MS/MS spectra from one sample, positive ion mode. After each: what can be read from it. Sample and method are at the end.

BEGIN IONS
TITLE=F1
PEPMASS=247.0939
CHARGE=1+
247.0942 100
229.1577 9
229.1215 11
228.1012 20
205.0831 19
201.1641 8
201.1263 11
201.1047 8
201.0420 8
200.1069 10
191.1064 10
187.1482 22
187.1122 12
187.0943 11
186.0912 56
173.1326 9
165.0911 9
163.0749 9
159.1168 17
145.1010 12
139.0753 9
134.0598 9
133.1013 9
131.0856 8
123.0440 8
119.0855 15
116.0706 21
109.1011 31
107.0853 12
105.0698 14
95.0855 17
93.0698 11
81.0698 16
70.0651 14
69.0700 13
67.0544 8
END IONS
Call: Mass differences fit C2H2O to 205.0831. Fragments with one fitting formula: 165.0911 C10H13O2+, 145.1010 C11H13+, 139.0753 C8H11O2+, 133.1013 C10H13+, 131.0856 C10H11+, 123.0440 C7H7O2+, 119.0855 C9H11+, 116.0706 C5H10NO2+, 109.1011 C8H13+, 107.0853 C8H11+, 105.0698 C8H9+, 95.0855 C7H11+, 93.0698 C7H9+, 81.0698 C6H9+, 70.0651 C4H8N+, 69.0700 C5H9+, 67.0544 C5H7+. Often a marker: 70.0651 (proline immonium); isomers are possible. It comes off at 236 s.

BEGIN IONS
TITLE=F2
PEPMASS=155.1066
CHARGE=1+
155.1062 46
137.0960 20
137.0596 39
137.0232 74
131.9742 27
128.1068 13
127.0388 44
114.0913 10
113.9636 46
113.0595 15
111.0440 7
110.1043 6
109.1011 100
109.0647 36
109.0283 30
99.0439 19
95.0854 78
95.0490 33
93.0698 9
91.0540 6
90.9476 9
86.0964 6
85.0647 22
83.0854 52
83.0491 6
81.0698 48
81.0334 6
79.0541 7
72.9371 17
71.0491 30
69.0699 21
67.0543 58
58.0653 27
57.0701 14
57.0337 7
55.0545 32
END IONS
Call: C9H15O2+; most likely C9H14O2 as [M+H]+. No structure assigned. It comes off at 257 s.
Peak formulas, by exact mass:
  55.0545: C4H7+
  57.0337: C3H5O+
  57.0701: C4H9+
  67.0543: C5H7+
  69.0699: C5H9+
  71.0491: C4H7O+
  79.0541: C6H7+
  81.0334: C5H5O+
  81.0698: C6H9+
  83.0491: C5H7O+
  83.0854: C6H11+
  85.0647: C5H9O+
  91.0540: C7H7+
  93.0698: C7H9+
  95.0490: C6H7O+
  95.0854: C7H11+
  99.0439: C5H7O2+
  109.0647: C7H9O+
  109.1011: C8H13+
  111.0440: C6H7O2+
  113.0595: C6H9O2+
  137.0960: C9H13O+
  155.1062: C9H15O2+ precursor

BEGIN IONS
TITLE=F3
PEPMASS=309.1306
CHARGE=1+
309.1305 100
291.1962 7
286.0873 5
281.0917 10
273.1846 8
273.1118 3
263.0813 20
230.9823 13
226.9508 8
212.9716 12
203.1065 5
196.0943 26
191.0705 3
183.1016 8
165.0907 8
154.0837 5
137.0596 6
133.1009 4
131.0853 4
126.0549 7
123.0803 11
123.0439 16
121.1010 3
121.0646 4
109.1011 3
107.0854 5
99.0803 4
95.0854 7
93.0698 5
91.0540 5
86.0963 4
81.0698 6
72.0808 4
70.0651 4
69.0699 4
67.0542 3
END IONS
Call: Fragments with one fitting formula: 137.0596 C8H9O2+, 133.1009 C10H13+, 131.0853 C10H11+, 126.0549 C6H8NO2+, 123.0803 C8H11O+, 123.0439 C7H7O2+, 121.1010 C9H13+, 121.0646 C8H9O+, 109.1011 C8H13+, 107.0854 C8H11+, 99.0803 C6H11O+, 95.0854 C7H11+, 93.0698 C7H9+, 91.0540 C7H7+, 86.0963 C5H12N+, 81.0698 C6H9+, 72.0808 C4H10N+, 70.0651 C4H8N+, 69.0699 C5H9+, 67.0542 C5H7+. Often a marker: 91.0540 (benzyl or tropylium), 86.0963 (leucine or isoleucine immonium), 70.0651 (proline immonium); isomers are possible. It comes off at 243 s.

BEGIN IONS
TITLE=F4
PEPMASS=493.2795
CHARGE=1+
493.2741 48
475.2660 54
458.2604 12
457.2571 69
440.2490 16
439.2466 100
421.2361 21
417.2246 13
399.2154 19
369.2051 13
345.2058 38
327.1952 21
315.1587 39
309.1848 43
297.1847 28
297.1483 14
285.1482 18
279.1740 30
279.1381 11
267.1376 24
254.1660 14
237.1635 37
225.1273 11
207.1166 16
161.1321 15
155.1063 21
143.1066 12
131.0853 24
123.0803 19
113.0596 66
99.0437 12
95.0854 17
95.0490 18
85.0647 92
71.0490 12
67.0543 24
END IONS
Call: C27H41O8+; most likely C27H40O8 as [M+H]+. No structure assigned. Class: Steroids and steroid derivatives. It comes off at 268 s.
Peak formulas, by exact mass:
  67.0543: C5H7+
  71.0490: C4H7O+
  85.0647: C5H9O+
  95.0490: C6H7O+
  95.0854: C7H11+
  99.0437: C5H7O2+
  113.0596: C6H9O2+
  123.0803: C8H11O+
  131.0853: C10H11+
  143.1066: C8H15O2+
  155.1063: C9H15O2+
  161.1321: C12H17+
  207.1166: C16H15+
  225.1273: C16H17O+
  237.1635: C18H21+
  254.1660: C18H22O+•
  267.1376: C18H19O2+
  285.1482: C18H21O3+
  297.1847: C20H25O2+
  315.1587: C19H23O4+
  327.1952: C21H27O3+
  345.2058: C21H29O4+
  399.2154: C24H31O5+
  421.2361: C27H33O4+
  439.2466: C27H35O5+
  457.2571: C27H37O6+
  493.2741: C27H41O8+ precursor

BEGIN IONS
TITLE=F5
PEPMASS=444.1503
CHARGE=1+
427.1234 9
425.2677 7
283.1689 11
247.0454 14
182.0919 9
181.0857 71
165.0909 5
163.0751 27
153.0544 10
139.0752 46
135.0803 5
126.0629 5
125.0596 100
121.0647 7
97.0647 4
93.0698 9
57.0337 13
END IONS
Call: Ion formula probably C20H30NO6S2+. This ion alone may not settle the call. It comes off at 250 s.
Peak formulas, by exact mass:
  57.0337: C3H5O+
  93.0698: C7H9+
  97.0647: C6H9O+
  121.0647: C8H9O+
  125.0596: C7H9O2+
  135.0803: C9H11O+
  139.0752: C8H11O2+
  153.0544: C8H9O3+
  163.0751: C10H11O2+
  165.0909: C10H13O2+
  181.0857: C10H13O3+
  247.0454: C10H15O3S2+
  283.1689: C19H23O2+
  427.1234: C20H27O6S2+

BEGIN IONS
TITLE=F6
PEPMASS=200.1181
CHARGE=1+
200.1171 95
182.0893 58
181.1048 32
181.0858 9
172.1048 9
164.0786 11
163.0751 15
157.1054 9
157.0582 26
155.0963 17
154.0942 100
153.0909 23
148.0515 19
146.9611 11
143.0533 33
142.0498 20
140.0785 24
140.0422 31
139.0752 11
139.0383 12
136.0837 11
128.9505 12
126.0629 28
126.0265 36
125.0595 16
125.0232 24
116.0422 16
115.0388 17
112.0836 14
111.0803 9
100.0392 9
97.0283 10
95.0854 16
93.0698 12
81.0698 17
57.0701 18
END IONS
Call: Fragments with one fitting formula: 95.0854 C7H11+, 93.0698 C7H9+, 81.0698 C6H9+. It comes off at 237 s.

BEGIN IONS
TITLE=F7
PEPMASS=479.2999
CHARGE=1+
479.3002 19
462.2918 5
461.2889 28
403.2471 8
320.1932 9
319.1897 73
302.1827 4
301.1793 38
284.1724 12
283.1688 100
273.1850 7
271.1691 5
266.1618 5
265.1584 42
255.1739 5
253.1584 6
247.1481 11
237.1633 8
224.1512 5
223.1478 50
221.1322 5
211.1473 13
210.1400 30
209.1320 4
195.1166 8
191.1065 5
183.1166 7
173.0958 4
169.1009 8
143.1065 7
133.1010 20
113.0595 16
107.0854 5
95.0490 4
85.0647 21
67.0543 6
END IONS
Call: C27H43O7+; most likely C27H42O7 as [M+H]+. No structure assigned. Class: Steroids and steroid derivatives. It comes off at 240 s.
Peak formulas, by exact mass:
  67.0543: C5H7+
  85.0647: C5H9O+
  95.0490: C6H7O+
  107.0854: C8H11+
  113.0595: C6H9O2+
  133.1010: C10H13+
  143.1065: C8H15O2+
  169.1009: C13H13+
  173.0958: C12H13O+
  183.1166: C14H15+
  191.1065: C12H15O2+
  195.1166: C15H15+
  209.1320: C16H17+
  210.1400: C16H18+•
  211.1473: C16H19+
  221.1322: C17H17+
  223.1478: C17H19+
  237.1633: C18H21+
  247.1481: C19H19+
  253.1584: C18H21O+
  255.1739: C18H23O+
  271.1691: C18H23O2+
  273.1850: C18H25O2+
  301.1793: C19H25O3+
  319.1897: C19H27O4+
  403.2471: C24H35O5+
  461.2889: C27H41O6+
  479.3002: C27H43O7+ precursor

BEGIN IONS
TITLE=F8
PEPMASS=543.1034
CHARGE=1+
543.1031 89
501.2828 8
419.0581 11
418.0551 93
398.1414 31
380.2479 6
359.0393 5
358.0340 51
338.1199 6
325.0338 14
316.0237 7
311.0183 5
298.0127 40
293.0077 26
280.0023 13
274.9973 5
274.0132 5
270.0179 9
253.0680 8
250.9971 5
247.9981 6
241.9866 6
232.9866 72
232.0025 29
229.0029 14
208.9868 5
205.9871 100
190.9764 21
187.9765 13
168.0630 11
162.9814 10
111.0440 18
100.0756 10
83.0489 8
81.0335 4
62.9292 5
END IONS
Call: Fragments with one fitting formula: 111.0440 C6H7O2+, 100.0756 C5H10NO+, 83.0489 C5H7O+. It comes off at 242 s.

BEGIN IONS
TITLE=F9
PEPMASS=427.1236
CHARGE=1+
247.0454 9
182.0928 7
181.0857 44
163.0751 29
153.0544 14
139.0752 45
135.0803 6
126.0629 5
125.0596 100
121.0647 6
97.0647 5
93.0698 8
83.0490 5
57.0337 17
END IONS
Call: Ion formula probably C20H27O6S2+. This ion alone may not settle the call. It comes off at 251 s.
Peak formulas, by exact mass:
  57.0337: C3H5O+
  83.0490: C5H7O+
  93.0698: C7H9+
  97.0647: C6H9O+
  121.0647: C8H9O+
  125.0596: C7H9O2+
  135.0803: C9H11O+
  139.0752: C8H11O2+
  153.0544: C8H9O3+
  163.0751: C10H11O2+
  181.0857: C10H13O3+
  247.0454: C10H15O3S2+

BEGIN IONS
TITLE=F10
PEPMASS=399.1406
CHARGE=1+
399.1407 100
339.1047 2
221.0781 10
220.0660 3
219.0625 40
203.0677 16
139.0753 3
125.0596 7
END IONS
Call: C20H24NaO7+; most likely C20H24O7 as [M+Na]+. No structure assigned. It comes off at 250 s.
Peak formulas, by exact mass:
  125.0596: C7H9O2+
  139.0753: C8H11O2+
  203.0677: C10H12NaO3+
  219.0625: C10H12NaO4+
  221.0781: C10H14NaO4+
  399.1407: C20H24NaO7+ precursor

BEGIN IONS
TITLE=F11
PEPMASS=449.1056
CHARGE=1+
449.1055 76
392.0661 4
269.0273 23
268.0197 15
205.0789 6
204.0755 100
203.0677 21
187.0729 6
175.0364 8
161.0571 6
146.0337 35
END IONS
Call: C20H26NaO6S2+; most likely C20H26O6S2 as [M+Na]+. No structure assigned. It comes off at 250 s.
Peak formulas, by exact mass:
  146.0337: C7H7NaO2+•
  161.0571: C8H10NaO2+
  175.0364: C8H8NaO3+
  187.0729: C10H12NaO2+
  203.0677: C10H12NaO3+
  204.0755: C10H13NaO3+•
  268.0197: C10H13NaO3S2+•
  269.0273: C10H14NaO3S2+
  449.1055: C20H26NaO6S2+ precursor

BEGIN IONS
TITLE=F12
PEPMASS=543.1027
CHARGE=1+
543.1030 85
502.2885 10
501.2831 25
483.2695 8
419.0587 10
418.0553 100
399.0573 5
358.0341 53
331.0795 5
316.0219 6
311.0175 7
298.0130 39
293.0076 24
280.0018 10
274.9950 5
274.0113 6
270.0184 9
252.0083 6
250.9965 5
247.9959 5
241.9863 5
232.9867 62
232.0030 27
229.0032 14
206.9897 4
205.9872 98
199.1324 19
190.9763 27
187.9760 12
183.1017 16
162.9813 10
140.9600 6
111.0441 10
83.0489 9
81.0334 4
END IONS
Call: Fragments with one fitting formula: 111.0441 C6H7O2+, 83.0489 C5H7O+. It comes off at 264 s.

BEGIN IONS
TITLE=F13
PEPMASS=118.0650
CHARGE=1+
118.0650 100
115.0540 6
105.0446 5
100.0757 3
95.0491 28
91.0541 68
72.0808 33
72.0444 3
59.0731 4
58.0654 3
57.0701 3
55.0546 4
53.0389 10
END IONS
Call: Ion formula probably C8H8N+. Class: Benzene and substituted derivatives. It comes off at 237 s.
Peak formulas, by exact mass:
  53.0389: C4H5+
  91.0541: C7H7+
  118.0650: C8H8N+ precursor

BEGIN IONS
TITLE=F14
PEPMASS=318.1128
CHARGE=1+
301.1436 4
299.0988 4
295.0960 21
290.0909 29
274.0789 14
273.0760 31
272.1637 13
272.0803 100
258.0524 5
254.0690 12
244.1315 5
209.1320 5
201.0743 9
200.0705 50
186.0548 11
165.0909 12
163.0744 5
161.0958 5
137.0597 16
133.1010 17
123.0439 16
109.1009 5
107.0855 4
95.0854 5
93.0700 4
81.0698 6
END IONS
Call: Fragments with one fitting formula: 165.0909 C10H13O2+, 137.0597 C8H9O2+, 133.1010 C10H13+, 123.0439 C7H7O2+, 95.0854 C7H11+, 81.0698 C6H9+. It comes off at 258 s.

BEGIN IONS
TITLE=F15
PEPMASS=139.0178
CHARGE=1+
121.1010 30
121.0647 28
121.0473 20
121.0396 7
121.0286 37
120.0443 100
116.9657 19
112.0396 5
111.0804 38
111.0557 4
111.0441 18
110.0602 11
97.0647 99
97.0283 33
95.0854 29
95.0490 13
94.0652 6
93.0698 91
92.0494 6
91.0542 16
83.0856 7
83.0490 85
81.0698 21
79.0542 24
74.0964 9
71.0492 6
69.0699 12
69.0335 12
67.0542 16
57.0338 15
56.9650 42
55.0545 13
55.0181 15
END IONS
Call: Probably not a sample metabolite as such: calcium adduct ion, CaC4H7N2O+. A better scan would help confirm this. It comes off at 267 s.

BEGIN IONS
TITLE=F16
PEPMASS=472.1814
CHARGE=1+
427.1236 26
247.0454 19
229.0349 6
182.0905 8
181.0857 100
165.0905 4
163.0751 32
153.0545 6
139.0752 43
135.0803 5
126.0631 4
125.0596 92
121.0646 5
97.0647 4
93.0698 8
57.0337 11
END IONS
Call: Mass differences fit C2H7N to 427.1236. Fragments with one fitting formula: 153.0545 C8H9O3+, 139.0752 C8H11O2+, 135.0803 C9H11O+, 125.0596 C7H9O2+, 121.0646 C8H9O+, 93.0698 C7H9+, 57.0337 C3H5O+. It comes off at 254 s.

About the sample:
Species: Alternaria
Acquired on: Q Exactive
Study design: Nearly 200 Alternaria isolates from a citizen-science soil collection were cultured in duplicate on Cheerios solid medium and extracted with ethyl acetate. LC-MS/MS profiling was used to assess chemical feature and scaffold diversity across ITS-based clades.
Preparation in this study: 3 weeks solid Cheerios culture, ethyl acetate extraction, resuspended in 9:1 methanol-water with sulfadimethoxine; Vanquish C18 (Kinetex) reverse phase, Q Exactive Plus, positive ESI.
Extract: ethyl acetate
Time: 3 weeks
Method: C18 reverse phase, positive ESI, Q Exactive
Material: fungal culture extract
Data set: Chemical and Genetic Fungal Diversity
